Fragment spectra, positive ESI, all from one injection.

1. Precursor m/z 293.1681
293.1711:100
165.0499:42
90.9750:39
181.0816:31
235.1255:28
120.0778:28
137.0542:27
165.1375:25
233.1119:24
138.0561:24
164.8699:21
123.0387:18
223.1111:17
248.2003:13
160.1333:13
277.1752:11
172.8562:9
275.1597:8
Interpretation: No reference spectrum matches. No confident formula. Small ions: 165.1375 C10H17N2+. Retention time: 14.3 min.

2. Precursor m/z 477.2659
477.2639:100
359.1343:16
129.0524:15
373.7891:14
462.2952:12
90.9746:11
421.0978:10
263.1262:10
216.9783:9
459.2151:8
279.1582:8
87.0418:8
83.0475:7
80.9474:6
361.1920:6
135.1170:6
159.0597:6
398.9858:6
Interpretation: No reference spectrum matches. No confident formula. Small ions: 135.1170 C10H15+. Retention time: 14.3 min.

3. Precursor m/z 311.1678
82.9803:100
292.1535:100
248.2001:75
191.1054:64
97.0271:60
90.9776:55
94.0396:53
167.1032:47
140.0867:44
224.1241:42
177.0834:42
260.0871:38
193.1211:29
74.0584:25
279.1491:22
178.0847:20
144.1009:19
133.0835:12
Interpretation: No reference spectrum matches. No confident formula. Small ions: 94.0396 C4H4N3+. Retention time: 14.5 min.

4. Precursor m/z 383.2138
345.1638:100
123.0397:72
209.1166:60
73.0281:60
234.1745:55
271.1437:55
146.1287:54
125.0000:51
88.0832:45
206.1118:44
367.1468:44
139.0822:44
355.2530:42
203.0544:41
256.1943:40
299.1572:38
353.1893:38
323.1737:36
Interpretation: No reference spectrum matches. No confident formula. Small ions: 146.1287 C6H16N3O+, 73.0281 C3H5O2+. Retention time: 14.7 min.

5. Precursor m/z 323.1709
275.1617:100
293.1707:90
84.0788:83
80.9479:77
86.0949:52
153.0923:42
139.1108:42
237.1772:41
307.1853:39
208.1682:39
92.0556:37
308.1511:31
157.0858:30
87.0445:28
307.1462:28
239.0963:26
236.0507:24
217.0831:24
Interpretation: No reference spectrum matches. No confident formula. Small ions: 157.0858 C8H13O3+, 87.0445 C4H7O2+. Retention time: 14.5 min.

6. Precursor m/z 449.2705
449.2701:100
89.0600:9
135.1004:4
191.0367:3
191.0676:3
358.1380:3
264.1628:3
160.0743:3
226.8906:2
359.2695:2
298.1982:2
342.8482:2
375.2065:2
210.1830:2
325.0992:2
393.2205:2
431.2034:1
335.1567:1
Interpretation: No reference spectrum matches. No confident formula. Small ions: 135.1004 C6H15O3+, 89.0600 C4H9O2+. Often a marker: 89.0600 (polyethylene glycol unit); isomers are possible. Retention time: 15.1 min.

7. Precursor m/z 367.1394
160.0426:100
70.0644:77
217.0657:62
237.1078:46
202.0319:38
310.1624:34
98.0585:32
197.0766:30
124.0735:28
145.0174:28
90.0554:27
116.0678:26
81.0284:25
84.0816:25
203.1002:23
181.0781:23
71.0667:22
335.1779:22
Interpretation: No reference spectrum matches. No confident formula. Small ions: 90.0554 C3H8NO2+, 70.0644 C4H8N+. Often a marker: 70.0644 (proline immonium); isomers are possible. Retention time: 14.3 min.

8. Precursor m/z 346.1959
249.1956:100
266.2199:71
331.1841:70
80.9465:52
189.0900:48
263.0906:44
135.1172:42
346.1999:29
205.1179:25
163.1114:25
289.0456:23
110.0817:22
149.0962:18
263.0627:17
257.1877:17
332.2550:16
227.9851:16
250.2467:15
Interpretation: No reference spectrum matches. No confident formula. Small ions: 149.0962 C10H13O+, 135.1172 C10H15+. Retention time: 15.2 min.

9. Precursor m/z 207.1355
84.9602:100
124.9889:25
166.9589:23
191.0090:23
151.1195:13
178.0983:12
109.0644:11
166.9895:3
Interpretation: Ion formula probably C11H20NaO2+. This ion alone may not settle the call. Much of the strong signal is not assigned to this ion. Retention time: 15.0 min.

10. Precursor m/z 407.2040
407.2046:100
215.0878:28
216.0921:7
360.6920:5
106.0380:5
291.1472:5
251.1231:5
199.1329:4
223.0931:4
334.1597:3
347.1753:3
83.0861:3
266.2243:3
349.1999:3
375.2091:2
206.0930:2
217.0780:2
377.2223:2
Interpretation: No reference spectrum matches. No confident formula. Small ions: 83.0861 C6H11+. Retention time: 14.9 min.

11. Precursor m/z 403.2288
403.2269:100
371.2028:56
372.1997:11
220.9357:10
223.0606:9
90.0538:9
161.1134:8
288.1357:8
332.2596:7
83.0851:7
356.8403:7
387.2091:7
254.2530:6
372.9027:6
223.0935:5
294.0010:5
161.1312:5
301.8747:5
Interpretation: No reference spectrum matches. No confident formula. Losses from the precursor: CH4O to 371.2028. Small ions: 161.1312 C12H17+, 90.0538 C3H8NO2+, 83.0851 C6H11+. Retention time: 14.6 min.

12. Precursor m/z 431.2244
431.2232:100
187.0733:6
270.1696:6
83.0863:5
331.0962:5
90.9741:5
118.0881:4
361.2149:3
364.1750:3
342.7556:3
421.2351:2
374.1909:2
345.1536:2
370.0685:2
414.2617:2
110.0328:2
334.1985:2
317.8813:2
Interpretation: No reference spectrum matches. No confident formula. Small ions: 83.0863 C6H11+. Retention time: 14.4 min.

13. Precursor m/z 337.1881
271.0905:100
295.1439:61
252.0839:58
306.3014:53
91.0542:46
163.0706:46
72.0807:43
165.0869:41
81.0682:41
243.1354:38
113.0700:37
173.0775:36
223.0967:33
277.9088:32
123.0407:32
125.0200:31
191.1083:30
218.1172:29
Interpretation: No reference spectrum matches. No confident formula. Small ions: 113.0700 C5H9N2O+, 91.0542 C7H7+, 72.0807 C4H10N+. Often a marker: 91.0542 (benzyl or tropylium); isomers are possible. Retention time: 14.4 min.

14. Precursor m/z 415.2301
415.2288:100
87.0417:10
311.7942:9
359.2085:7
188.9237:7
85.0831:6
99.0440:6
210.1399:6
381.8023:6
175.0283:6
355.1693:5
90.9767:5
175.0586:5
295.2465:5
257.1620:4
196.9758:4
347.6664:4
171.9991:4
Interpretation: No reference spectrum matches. No confident formula. Small ions: 99.0440 C5H7O2+. Retention time: 15.0 min.

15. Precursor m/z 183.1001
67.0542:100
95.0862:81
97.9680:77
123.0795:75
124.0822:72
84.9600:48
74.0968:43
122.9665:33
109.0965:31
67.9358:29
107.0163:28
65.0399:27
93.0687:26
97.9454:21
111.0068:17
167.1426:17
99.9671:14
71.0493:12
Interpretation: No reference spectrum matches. No confident formula. Losses from the precursor: C2H4O2 to 123.0795. Small ions: 111.0068 C5H3O3+, 74.0968 C4H12N+, 71.0493 C4H7O+, 67.0542 C5H7+. Retention time: 14.7 min.

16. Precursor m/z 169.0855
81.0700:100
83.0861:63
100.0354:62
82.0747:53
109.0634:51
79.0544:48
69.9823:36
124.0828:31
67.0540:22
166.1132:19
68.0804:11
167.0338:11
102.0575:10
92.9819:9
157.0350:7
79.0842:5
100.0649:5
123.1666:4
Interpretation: Ion C9H13O3+, likely [M+H]+ of C9H12O3; structure open. Retention time: 14.3 min.

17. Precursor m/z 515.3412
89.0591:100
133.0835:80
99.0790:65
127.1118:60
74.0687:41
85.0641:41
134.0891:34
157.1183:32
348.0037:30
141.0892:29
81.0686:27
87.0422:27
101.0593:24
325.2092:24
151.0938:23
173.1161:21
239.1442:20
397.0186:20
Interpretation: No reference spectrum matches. No confident formula. Small ions: 127.1118 C8H15O+, 89.0591 C4H9O2+. Often a marker: 89.0591 (polyethylene glycol unit); isomers are possible. Retention time: 14.4 min.

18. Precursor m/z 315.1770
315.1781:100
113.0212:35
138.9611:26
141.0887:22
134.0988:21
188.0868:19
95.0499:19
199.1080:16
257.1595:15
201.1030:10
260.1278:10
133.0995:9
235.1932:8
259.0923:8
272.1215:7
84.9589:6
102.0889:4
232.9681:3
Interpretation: Ion formula probably C14H28NaO6+. Retention time: 14.4 min.

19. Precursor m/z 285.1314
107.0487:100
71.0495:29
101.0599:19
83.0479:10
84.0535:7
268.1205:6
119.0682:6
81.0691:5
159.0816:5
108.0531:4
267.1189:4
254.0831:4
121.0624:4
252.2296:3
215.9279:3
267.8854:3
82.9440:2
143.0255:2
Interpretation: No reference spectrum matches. No confident formula. Small ions: 101.0599 C5H9O2+, 81.0691 C6H9+, 71.0495 C4H7O+. Retention time: 15.1 min.

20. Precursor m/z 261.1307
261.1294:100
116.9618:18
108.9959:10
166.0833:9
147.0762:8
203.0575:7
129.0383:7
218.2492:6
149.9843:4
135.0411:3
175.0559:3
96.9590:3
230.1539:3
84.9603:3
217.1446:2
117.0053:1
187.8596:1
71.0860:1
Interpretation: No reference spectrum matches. No confident formula. Small ions: 71.0860 C5H11+. Retention time: 15.0 min.

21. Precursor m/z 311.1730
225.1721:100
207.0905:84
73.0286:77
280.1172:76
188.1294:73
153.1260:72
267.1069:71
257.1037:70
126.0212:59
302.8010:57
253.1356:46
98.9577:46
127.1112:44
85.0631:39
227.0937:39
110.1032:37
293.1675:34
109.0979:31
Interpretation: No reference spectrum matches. No confident formula. Losses from the precursor: C3H2O3 to 225.1721. Small ions: 73.0286 C3H5O2+. Retention time: 14.4 min.

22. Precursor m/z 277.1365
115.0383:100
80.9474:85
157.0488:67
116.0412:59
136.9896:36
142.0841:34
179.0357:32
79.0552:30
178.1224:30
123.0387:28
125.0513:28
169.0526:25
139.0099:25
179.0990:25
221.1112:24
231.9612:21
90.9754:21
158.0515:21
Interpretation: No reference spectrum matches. No confident formula. Retention time: 14.6 min.

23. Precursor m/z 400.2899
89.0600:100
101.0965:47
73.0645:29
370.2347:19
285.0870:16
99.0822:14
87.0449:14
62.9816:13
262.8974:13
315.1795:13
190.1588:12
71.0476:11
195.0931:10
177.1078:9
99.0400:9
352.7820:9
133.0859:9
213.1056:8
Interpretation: Ion C18H42NO8+, likely [M+NH4]+ of C18H38O8; structure open. Retention time: 14.8 min.
Peak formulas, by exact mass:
  190.1588 C13H20N+
  133.0859 C6H13O3+
  101.0965 C6H13O+
  89.0600 C4H9O2+
  87.0449 C4H7O2+
  73.0645 C4H9O+
Candidates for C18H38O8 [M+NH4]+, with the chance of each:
  42% CCCCOCCOCCOCCOCCOCCOCCOCCO
  4% CCCCC(O)COCCOCCOCCOCCOCCOCCO
  3% CCC(C)OCCOCCOCCOCCOCCOCCOCCO
  51% none of these

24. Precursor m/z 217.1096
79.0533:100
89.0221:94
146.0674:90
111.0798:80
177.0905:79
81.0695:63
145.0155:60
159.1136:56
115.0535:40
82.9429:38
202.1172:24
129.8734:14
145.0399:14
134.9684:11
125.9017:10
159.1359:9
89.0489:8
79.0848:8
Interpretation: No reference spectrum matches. No confident formula. Small ions: 81.0695 C6H9+, 79.0533 C6H7+. Retention time: 14.8 min.

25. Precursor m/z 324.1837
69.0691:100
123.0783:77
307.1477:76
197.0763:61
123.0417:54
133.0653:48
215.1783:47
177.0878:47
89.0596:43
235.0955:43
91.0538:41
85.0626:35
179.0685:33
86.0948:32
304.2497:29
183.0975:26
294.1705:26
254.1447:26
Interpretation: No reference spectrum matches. No confident formula. Small ions: 91.0538 C7H7+, 89.0596 C4H9O2+, 69.0691 C5H9+. Often a marker: 91.0538 (benzyl or tropylium), 89.0596 (polyethylene glycol unit); isomers are possible. Retention time: 15.0 min.

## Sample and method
Source: Homo sapiens
Mass spectrometer: 6540 Q-TOF LC/MS
Preparation in this study: Intracellular metabolites extracted with cold acetonitrile/water and methanol:ACN:water; HSS T3 C18 reversed-phase UPLC, Agilent 6540 Q-TOF, positive mode, data-dependent MS/MS.
Time: 16 h
Treatment: unstimulated control
Material: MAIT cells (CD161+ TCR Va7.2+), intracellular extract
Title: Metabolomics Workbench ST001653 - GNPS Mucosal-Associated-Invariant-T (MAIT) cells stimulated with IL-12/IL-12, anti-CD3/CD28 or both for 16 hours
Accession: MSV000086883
